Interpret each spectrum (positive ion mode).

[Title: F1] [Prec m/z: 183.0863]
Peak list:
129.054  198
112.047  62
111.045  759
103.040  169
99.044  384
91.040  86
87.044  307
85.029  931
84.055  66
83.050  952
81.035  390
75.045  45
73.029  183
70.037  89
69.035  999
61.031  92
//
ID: Composition C6H15O6+; not identified further. Class: Organooxygen compounds. Confidence 1.00. It comes off at 17 s.
Peak assignments: m/z 129.054 C6H9O3+ loss of 3 H2O; m/z 111.045 C6H7O2+ loss of H8O4; m/z 103.040 C4H7O3+ loss of C2H8O3; m/z 99.044 C5H7O2+ loss of CH8O4; m/z 91.040 C3H7O3+ loss of C3H8O3; m/z 87.044 C4H7O2+ loss of C2H8O4; m/z 85.029 C4H5O2+ loss of C2H10O4; m/z 83.050 C5H7O+ loss of CH8O5; m/z 75.045 C3H7O2+ loss of C3H8O4

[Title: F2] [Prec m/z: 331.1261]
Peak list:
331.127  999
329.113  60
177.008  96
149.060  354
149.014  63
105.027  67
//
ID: Best ion formula, uncertain: C15H20N2NaO5+. Confidence 0.64. It comes off at 214 s.
Peak assignments: m/z 331.127 C15H20N2NaO5+ (precursor); m/z 149.060 C9H9O2+ loss of C6H11N2NaO3

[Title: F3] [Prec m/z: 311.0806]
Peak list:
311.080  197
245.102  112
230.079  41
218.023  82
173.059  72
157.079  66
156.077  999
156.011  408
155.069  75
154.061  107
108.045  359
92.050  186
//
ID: [M+H]+ of C12H14N4O4S, probably Sulfadimethoxine, COc1cc(NS(=O)(=O)c2ccc(N)cc2)nc(OC)n1. Class: Benzene and substituted derivatives. Confidence 0.79. It comes off at 262 s.
Structure candidates for C12H14N4O4S [M+H]+, most likely first: Sulfadimethoxine, COc1cc(NS(=O)(=O)c2ccc(N)cc2)nc(OC)n1 (0.79); sulphamoprine, COc1cc(OC)nc(NS(=O)(=O)c2ccc(N)cc2)n1 (0.09); Sulfadoxine, COc1ncnc(NS(=O)(=O)c2ccc(N)cc2)c1OC (0.05); not listed (0.07)
Peak assignments: m/z 311.080 C12H15N4O4S+ (precursor); m/z 245.102 C12H13N4O2+ loss of H2O2S; m/z 218.023 C6H8N3O4S+ loss of C6H7N; m/z 156.077 C6H10N3O2+ loss of C6H5NO2S; m/z 156.011 C6H6NO2S+ loss of C6H9N3O2; m/z 154.061 C6H8N3O2+ loss of C6H7NO2S; m/z 108.045 C6H6NO+; m/z 92.050 C6H6N+

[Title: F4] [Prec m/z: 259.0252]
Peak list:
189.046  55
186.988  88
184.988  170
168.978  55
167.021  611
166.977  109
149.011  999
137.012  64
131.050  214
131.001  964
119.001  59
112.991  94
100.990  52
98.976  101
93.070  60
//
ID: Reads as metal adduct ion. Confidence 0.82. It comes off at 285 s.

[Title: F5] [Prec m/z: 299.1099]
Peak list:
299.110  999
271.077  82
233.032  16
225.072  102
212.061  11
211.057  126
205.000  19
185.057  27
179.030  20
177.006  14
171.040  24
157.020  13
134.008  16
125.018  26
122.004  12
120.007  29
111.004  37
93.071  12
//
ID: Tentatively Triethyl citrate, CCOC(=O)CC(O)(CC(=O)OCC)C(=O)OCC (C12H20O7, [M+Na]+). It comes off at 288 s.

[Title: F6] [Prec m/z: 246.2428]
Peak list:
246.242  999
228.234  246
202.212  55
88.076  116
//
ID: Composition C14H32NO2+; not identified further. This scan alone may not settle the call. It comes off at 305 s.

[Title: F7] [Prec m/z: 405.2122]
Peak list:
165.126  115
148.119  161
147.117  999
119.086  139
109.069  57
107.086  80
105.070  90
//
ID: Best ion formula, uncertain: C19H33O9+. Another ion of the same compound would help confirm this. Confidence 0.81. It comes off at 309 s.
Peak assignments: m/z 147.117 C11H15+; m/z 119.086 C9H11+; m/z 107.086 C8H11+; m/z 105.070 C8H9+

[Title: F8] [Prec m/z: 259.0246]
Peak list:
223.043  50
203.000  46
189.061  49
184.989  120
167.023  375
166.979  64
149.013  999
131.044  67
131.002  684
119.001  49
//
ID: Reads as metal adduct ion. Confidence 0.82. It comes off at 311 s.

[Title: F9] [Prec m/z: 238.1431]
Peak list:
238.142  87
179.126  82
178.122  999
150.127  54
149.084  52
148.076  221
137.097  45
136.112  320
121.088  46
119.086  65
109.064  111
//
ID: C13H20NO3+; most likely C13H19NO3 as [M+H]+. No structure assigned. Confidence 0.85. It comes off at 331 s.
Peak assignments: m/z 238.142 C13H20NO3+ (precursor); m/z 178.122 C11H16NO+ loss of C2H4O2; m/z 150.127 C10H16N+ loss of C3H4O3; m/z 148.076 C9H10NO+ loss of C4H10O2; m/z 137.097 C9H13O+ loss of C4H7NO2; m/z 136.112 C9H14N+ loss of C4H6O3; m/z 119.086 C9H11+ loss of C4H9NO3

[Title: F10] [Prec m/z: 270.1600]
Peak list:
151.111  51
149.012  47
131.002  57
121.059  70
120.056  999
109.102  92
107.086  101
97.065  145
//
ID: Best ion formula, uncertain: C16H20N3O+. Confidence 0.76. It comes off at 341 s.
Peak assignments: m/z 151.111 C10H15O+ loss of C6H5N3; m/z 120.056 C6H6N3+ loss of C10H14O; m/z 109.102 C8H13+ loss of C8H7N3O; m/z 107.086 C8H11+ loss of C8H9N3O; m/z 97.065 C6H9O+ loss of C10H11N3

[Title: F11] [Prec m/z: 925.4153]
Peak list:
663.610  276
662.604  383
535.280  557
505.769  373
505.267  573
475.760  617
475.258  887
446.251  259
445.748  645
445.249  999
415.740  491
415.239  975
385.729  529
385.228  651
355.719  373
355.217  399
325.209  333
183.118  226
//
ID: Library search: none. No confident formula. It comes off at 449 s.

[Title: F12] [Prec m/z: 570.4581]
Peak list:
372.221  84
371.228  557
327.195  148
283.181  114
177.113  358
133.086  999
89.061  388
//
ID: Best ion formula, uncertain: C29H64NO9+. This scan alone may not settle the call. Confidence 0.70. It comes off at 488 s.
Peak assignments: m/z 371.228 C16H35O9+ loss of C13H29N; m/z 133.086 C6H13O3+; m/z 89.061 C4H9O2+

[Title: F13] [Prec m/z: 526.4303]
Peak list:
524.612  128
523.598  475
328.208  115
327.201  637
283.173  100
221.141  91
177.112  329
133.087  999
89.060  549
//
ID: C27H60NO8+; most likely C27H56O8 as [M+NH4]+. No structure assigned. Class: Organooxygen compounds. This scan alone may not settle the call. Confidence 0.92. It comes off at 488 s.
Structure candidates for C27H56O8 [M+NH4]+, most likely first: CCCCCCCCCCCCCOCCOCCOCCOCCOCCOCCOCCO (0.15); CCCCCCCCCCCC(C)OCCOCCOCCOCCOCCOCCOCCO (in silico) (0.08); not listed (0.77)
Peak assignments: m/z 327.201 C14H31O8+ loss of C13H29N

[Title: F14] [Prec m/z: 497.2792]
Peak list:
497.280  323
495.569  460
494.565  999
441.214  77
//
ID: Composition C28H43NaO4P+; not identified further. Another ion of the same compound would help confirm this. Some main peaks are unassigned, so the spectrum may be mixed. It comes off at 498 s.

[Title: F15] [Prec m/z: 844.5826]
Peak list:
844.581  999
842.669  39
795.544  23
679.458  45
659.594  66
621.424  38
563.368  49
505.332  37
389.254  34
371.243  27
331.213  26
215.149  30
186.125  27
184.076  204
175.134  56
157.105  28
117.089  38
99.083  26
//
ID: Best ion formula, uncertain: C47H84NNaO8P+. Another ion of the same compound would help confirm this. Confidence 0.82. It comes off at 633 s.
Peak assignments: m/z 844.581 C47H84NNaO8P+ (precursor); m/z 659.594 C41H80NaO4+ loss of C6H4NO4P; m/z 563.368 C27H57NaO8P+; m/z 505.332 C29H48NO4P+•; m/z 186.125 C11H17NNa+; m/z 184.076 C12H10NO+; m/z 175.134 C9H19O3+

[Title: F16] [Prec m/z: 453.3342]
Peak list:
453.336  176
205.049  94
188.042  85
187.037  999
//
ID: Best ion formula, uncertain: C28H46NaO3+. Confidence 0.58. It comes off at 639 s.
Structure candidates for C28H46O3 [M+Na]+, most likely first: Cc1c(O)cc2c(c1C=O)OC(C)(CCCC(C)CCCC(C)CCCC(C)C)CC2 (0.11); Cc1cc(O)c(C=O)c2c1OC(C)(CCCC(C)CCCC(C)CCCC(C)C)CC2 (0.10); CC(=O)c1c(O)ccc2c1OC(C)(CCCC(C)CCCC(C)CCCC(C)C)CC2 (0.06); CC(=O)c1cc2c(cc1O)OC(C)(CCCC(C)CCCC(C)CCCC(C)C)CC2 (0.04); not listed (0.69)
Peak assignments: m/z 453.336 C28H46NaO3+ (precursor); m/z 187.037 C9H8NaO3+

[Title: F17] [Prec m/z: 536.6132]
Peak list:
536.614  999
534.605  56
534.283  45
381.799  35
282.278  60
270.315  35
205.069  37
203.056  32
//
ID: Best ion formula, uncertain: C37H78N+. This scan alone may not settle the call. It comes off at 681 s.

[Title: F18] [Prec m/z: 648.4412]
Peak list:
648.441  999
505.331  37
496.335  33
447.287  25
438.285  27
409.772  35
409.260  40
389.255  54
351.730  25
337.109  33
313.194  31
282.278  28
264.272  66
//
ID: Best ion formula, uncertain: C39H63NNaO3S+. This scan alone may not settle the call. It comes off at 684 s.

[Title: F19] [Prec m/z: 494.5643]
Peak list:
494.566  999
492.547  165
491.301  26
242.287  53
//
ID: Best ion formula, uncertain: C34H72N+. This scan alone may not settle the call. It comes off at 695 s.

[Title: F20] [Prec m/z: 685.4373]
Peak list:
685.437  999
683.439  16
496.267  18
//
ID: Best ion formula, uncertain: C42H63NaO4P+. Another ion of the same compound would help confirm this. It comes off at 707 s.

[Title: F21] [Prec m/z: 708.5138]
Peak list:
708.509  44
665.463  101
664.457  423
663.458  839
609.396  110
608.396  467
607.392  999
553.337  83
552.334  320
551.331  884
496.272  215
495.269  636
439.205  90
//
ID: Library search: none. Tentative formulas, best first: C51H66NO+ (53% of fragment height). Neutral losses: C2H7N to 663.458. It comes off at 708 s.

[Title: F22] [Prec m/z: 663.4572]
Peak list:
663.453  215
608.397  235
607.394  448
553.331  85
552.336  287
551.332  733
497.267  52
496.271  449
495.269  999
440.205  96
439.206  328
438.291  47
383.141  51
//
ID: [M+H]+ of C42H63O4P, probably Tris(2,4-di-tert-butylphenyl)phosphate, CC(C)(C)c1ccc(OP(=O)(Oc2ccc(C(C)(C)C)cc2C(C)(C)C)Oc2ccc(C(C)(C)C)cc2C(C)(C)C)c(C(C)(C)C)c1. It comes off at 709 s.

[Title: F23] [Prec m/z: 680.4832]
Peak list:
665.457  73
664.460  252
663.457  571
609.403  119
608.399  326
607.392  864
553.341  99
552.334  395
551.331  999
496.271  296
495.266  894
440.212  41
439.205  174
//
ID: [M+NH4]+ of C42H63O4P, probably Tris(2,4-di-tert-butylphenyl)phosphate, CC(C)(C)c1ccc(OP(=O)(Oc2ccc(C(C)(C)C)cc2C(C)(C)C)Oc2ccc(C(C)(C)C)cc2C(C)(C)C)c(C(C)(C)C)c1. Class: Organic phosphoric acids and derivatives. Confidence 0.80. It comes off at 709 s.
Structure candidates for C42H63O4P [M+NH4]+, most likely first: Tris(2,4-di-tert-butylphenyl)phosphate, CC(C)(C)c1ccc(OP(=O)(Oc2ccc(C(C)(C)C)cc2C(C)(C)C)Oc2ccc(C(C)(C)C)cc2C(C)(C)C)c(C(C)(C)C)c1 (0.80); not listed (0.20)
Peak assignments: m/z 608.399 C38H57O4P+•; m/z 607.392 C38H56O4P+ loss of C4H11N; m/z 551.331 C34H48O4P+ loss of C8H19N; m/z 495.266 C30H40O4P+ loss of C12H27N; m/z 439.205 C26H32O4P+

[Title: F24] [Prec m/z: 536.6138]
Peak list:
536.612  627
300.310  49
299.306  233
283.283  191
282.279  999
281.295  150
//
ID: Best ion formula, uncertain: C37H78N+. Some main peaks are unassigned, so the spectrum may be mixed. It comes off at 717 s.

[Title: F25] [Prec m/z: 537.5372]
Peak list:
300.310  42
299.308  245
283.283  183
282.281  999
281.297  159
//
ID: Best ion formula, uncertain: C34H69N2O2+. This scan alone may not settle the call. It comes off at 720 s.

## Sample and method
Source given for the study: food metagenome
Instrument: maXis
Material: food and beverage
Extract: ethanol
Method: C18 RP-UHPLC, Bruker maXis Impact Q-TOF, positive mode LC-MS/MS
Dataset: Global Foodomics dataset 3500
Tags: food
MassIVE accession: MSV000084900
